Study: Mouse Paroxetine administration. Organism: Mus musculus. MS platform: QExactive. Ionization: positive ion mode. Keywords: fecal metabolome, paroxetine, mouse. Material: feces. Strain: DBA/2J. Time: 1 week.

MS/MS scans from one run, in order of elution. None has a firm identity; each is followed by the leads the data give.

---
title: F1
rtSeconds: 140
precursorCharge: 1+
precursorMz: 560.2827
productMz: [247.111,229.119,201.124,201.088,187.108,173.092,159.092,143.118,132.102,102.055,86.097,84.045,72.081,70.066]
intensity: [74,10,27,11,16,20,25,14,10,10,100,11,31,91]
Tentative composition C26H38N7O7+. This ion alone may not settle the call. Estimated probability 0.57.

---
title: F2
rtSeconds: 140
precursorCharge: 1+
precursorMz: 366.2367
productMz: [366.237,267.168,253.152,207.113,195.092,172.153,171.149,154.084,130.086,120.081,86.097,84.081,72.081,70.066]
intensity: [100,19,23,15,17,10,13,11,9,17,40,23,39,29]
Likely formula C17H33N3O4 ([M+Na]+, ion C17H33N3NaO4+). Estimated probability 0.89.

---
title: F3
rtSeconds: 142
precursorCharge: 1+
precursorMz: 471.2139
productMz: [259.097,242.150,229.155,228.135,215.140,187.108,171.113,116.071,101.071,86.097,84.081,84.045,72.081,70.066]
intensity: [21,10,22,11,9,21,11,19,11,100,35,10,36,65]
Low-mass fragments fit 116.071 C5H10NO2+, 86.097 C5H12N+, 84.081 C5H10N+, 72.081 C4H10N+, 70.066 C4H8N+. Commonly read as 86.097 (leucine or isoleucine immonium), 84.081 (lysine or pipecolate immonium), 70.066 (proline immonium), though other structures fit.
